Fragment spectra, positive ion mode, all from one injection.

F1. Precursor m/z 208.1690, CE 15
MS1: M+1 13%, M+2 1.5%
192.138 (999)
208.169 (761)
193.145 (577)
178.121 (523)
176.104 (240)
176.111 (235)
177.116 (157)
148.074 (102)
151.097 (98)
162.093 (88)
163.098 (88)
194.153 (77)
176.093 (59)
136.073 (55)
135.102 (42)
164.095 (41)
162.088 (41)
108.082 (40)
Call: Ion formula probably C13H22NO+. This scan alone may not settle the call. tR 521 s.

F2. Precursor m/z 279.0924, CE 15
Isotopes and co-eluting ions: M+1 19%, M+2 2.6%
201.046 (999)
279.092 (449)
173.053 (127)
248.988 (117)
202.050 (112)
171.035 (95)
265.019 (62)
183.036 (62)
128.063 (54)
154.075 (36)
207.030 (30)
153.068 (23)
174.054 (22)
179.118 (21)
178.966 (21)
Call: [M+H]+ of C18H15OP; best candidate, uncertain: Triphenylphosphine oxide, O=P(c1ccccc1)(c1ccccc1)c1ccccc1. Class: Benzene and substituted derivatives. This scan alone may not settle the call. Estimated probability 0.70. tR 563 s.
Annotated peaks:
201.046: C12H10OP+
279.092: C18H16OP+ (precursor)
Possible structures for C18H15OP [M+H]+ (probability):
70% Triphenylphosphine oxide, O=P(c1ccccc1)(c1ccccc1)c1ccccc1
30% other

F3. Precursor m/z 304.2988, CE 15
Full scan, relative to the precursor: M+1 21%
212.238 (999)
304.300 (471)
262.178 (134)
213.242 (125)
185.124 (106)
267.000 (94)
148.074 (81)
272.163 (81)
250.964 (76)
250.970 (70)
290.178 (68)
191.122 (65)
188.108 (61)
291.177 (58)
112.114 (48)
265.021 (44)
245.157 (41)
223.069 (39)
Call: Tentatively Benzododecinium, CCCCCCCCCCCC[N+](C)(C)Cc1ccccc1 or a related isomer (C21H38N, [M]+). Estimated probability 0.56. tR 543 s.
Annotated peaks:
212.238: C14H30N+
304.300: C21H38N+ (precursor)
Possible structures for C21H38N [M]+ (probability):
56% Benzododecinium, CCCCCCCCCCCC[N+](C)(C)Cc1ccccc1
44% other

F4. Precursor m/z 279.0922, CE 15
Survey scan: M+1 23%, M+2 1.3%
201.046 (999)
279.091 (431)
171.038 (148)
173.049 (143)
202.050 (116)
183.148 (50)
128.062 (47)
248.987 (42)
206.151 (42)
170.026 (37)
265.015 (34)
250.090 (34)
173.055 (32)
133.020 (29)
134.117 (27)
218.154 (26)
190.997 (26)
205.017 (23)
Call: Best structure, with high confidence: Triphenylphosphine oxide, O=P(c1ccccc1)(c1ccccc1)c1ccccc1 (C18H15OP, [M+H]+). Class: Benzene and substituted derivatives. This scan alone may not settle the call. Estimated probability 0.93. tR 580 s.
Annotated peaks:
201.046: C12H10OP+
279.091: C18H16OP+ (precursor)
Possible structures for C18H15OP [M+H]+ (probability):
93% Triphenylphosphine oxide, O=P(c1ccccc1)(c1ccccc1)c1ccccc1
7% other

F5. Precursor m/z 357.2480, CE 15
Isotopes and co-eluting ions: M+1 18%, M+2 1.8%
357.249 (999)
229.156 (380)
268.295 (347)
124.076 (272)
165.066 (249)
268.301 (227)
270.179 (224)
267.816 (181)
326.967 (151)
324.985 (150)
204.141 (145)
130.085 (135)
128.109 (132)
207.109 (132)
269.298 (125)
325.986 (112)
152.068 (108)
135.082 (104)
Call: Small ions: 124.076 C7H10NO+. tR 533 s.

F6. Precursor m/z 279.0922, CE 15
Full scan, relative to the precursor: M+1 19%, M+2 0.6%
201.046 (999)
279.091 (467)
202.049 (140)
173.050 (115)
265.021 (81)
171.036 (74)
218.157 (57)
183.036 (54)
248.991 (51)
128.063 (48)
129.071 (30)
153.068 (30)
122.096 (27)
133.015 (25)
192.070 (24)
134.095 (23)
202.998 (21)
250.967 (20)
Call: Best structure, with high confidence: Triphenylphosphine oxide, O=P(c1ccccc1)(c1ccccc1)c1ccccc1 (C18H15OP, [M+H]+). Class: Benzene and substituted derivatives. This scan alone may not settle the call. Estimated probability 0.93. tR 550 s.
Annotated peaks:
201.046: C12H10OP+
279.091: C18H16OP+ (precursor)
Possible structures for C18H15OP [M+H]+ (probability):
93% Triphenylphosphine oxide, O=P(c1ccccc1)(c1ccccc1)c1ccccc1
7% other

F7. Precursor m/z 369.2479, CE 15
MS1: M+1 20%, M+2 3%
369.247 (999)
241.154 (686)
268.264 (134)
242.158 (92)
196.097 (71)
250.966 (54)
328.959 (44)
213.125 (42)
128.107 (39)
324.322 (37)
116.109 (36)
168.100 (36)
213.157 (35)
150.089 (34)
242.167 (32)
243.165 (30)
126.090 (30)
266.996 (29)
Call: Small ions: 128.107 C7H14NO+. Tentative formulas, best first: C18H33N4O4+ (35% of fragment height). tR 535 s.

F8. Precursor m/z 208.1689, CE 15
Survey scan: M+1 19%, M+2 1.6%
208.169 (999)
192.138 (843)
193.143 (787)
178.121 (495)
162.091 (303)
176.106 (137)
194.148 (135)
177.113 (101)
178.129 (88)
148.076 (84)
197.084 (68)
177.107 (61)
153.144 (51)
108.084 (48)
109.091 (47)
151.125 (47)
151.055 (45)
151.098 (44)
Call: Ion formula probably C13H22NO+. This scan alone may not settle the call. tR 553 s.

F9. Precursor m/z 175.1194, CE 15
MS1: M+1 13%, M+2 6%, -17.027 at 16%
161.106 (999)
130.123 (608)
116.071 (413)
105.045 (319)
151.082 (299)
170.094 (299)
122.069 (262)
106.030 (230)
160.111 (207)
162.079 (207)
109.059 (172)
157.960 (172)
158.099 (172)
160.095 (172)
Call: Small ions: 130.123 C7H16NO+, 116.071 C5H10NO2+. tR 560 s.

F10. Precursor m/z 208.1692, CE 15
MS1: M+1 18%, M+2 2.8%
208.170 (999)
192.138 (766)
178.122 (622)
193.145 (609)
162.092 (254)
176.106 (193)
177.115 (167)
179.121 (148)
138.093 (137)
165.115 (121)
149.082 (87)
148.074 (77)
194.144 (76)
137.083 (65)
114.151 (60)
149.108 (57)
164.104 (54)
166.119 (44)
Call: Ion formula probably C13H22NO+. Another ion of the same compound would help confirm this. tR 537 s.

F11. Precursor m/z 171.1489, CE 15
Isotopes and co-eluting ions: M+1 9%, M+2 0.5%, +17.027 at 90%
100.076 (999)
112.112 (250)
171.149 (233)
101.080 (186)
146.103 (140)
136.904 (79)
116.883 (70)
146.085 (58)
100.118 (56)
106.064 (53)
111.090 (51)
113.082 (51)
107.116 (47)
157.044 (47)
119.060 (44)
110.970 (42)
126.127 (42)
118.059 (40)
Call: Small ions: 113.082 C4H9N4+, 112.112 C7H14N+, 100.076 C5H10NO+. tR 518 s.

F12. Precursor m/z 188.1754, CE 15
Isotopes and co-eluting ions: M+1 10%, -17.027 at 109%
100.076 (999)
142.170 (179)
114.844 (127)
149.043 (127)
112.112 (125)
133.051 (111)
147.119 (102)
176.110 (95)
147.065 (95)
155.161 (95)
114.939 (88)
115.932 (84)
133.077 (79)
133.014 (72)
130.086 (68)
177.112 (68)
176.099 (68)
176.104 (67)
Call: Ion formula probably C9H22N3O+. Estimated probability 0.66. tR 539 s.
Annotated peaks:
100.076: C5H10NO+
112.112: C7H14N+
Possible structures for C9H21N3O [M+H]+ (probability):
9% N1-Acetylspermidine, CC(=O)NCCCNCCCCN
4% N8-Acetylspermidine, CC(=O)NCCCCNCCCN
87% other

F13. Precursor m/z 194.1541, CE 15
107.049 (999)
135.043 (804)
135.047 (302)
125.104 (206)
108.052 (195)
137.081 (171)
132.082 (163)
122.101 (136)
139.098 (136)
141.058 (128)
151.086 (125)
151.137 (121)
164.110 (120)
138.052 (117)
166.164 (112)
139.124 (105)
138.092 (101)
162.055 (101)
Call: Ion formula probably C12H20NO+. This scan alone may not settle the call. Much of the strong signal is not assigned to this ion. The spectrum may be mixed. tR 528 s.

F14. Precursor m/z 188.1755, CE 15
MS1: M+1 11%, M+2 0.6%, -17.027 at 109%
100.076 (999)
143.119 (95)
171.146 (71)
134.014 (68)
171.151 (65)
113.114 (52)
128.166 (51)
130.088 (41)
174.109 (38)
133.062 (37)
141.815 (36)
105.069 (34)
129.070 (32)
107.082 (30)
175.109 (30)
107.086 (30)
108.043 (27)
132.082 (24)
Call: Likely formula C9H21N3O ([M+H]+, ion C9H22N3O+). This scan alone may not settle the call. Estimated probability 0.79. tR 522 s.
Annotated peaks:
100.076: C5H10NO+

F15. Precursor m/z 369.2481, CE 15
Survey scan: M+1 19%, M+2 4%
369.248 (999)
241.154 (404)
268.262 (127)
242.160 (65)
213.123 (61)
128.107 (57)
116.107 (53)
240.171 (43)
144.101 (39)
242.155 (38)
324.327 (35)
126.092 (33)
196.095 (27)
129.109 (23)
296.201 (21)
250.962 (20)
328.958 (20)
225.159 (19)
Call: Tentative formulas, best first: C18H33N4O4+ (58% of fragment height). The first would be C18H32N4O4 as [M+H]+. Assuming C18H33N4O4+: assigned ions: 241.154 C12H21N2O3+, 240.171 C12H22N3O2+, 213.123 C10H17N2O3+, 128.107 C7H14NO+, 126.092 C7H12NO+, 116.107 C6H14NO+. tR 551 s.

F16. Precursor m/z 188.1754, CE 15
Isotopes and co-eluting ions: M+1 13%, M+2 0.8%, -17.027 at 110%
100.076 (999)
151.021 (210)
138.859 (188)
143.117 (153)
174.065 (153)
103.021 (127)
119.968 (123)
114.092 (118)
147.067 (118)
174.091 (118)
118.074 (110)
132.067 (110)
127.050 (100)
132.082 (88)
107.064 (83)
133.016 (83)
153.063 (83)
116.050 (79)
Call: Small ions: 114.092 C6H12NO+. tR 572 s.

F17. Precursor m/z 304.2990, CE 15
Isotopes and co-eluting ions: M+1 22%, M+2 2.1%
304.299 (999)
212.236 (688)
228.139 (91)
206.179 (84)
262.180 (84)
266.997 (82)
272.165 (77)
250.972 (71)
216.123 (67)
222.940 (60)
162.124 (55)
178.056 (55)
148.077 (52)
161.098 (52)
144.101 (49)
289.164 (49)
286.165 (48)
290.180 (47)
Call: The ion is C21H38N+. tR 577 s.

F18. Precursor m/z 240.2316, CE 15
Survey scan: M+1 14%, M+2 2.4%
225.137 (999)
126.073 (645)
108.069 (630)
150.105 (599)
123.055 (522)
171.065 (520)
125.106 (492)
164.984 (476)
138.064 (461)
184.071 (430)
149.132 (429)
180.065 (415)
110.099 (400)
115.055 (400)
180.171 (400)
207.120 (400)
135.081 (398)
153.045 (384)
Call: No annotation. tR 529 s.

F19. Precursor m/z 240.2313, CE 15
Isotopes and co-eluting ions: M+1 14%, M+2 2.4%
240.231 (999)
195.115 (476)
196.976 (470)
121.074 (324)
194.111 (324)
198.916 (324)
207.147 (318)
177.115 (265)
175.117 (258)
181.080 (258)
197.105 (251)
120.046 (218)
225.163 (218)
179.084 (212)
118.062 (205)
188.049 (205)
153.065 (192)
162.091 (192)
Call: Unknown. tR 578 s.

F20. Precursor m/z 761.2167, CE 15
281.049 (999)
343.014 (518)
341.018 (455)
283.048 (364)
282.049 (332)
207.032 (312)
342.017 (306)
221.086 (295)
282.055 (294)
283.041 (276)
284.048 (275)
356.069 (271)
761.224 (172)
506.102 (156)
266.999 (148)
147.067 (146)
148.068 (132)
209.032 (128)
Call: Reads as siloxane background ion. Estimated probability 0.95. The spectrum may be mixed. tR 523 s.

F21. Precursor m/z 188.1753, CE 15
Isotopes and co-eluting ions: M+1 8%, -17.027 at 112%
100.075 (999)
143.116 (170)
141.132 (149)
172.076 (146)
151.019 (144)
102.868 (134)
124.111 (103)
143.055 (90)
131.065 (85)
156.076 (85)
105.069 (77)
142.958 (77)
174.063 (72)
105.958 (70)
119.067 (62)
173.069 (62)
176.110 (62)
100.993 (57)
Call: Ion formula probably C9H22N3O+. Estimated probability 0.66. tR 554 s.
Annotated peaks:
100.075: C5H10NO+
Possible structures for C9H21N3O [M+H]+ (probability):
7% N8-Acetylspermidine, CC(=O)NCCCCNCCCN
4% N1-Acetylspermidine, CC(=O)NCCCNCCCCN
89% other

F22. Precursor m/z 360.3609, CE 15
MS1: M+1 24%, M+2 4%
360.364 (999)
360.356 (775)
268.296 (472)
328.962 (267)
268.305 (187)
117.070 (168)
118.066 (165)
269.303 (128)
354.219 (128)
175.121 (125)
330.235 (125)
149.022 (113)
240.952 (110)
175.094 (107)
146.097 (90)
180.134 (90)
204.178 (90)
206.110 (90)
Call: Ion formula probably C25H46N+. This scan alone may not settle the call. tR 540 s.

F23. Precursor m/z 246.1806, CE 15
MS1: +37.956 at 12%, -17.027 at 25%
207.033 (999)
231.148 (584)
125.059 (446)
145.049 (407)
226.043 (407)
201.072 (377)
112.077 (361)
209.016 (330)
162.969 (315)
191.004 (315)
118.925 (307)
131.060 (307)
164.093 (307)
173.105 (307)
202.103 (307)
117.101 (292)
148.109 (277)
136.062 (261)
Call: Ion formula probably C11H24N3O3+. Another ion of the same compound would help confirm this. Much of the strong signal is not assigned to this ion. tR 566 s.

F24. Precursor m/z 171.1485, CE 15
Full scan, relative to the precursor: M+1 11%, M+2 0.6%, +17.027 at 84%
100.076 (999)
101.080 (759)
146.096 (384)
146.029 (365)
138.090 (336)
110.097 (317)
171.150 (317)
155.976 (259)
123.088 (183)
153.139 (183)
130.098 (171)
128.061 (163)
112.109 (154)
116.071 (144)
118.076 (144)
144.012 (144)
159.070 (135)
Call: Losses from the precursor: H2O to 153.139. Small ions: 153.139 C9H17N2+, 110.097 C7H12N+. tR 568 s.

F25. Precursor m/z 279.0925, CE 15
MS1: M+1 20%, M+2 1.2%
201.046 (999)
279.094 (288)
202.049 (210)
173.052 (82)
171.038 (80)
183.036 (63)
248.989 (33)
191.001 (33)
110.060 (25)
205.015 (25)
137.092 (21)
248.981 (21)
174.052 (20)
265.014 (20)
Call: [M+H]+ of C18H15OP; best candidate, uncertain: Triphenylphosphine oxide, O=P(c1ccccc1)(c1ccccc1)c1ccccc1. Class: Benzene and substituted derivatives. This scan alone may not settle the call. Estimated probability 0.69. tR 532 s.
Annotated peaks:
201.046: C12H10OP+
279.094: C18H16OP+ (precursor)
Possible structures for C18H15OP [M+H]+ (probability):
69% Triphenylphosphine oxide, O=P(c1ccccc1)(c1ccccc1)c1ccccc1
31% other

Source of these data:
Acquired on: Waters SYNAPT G2-S
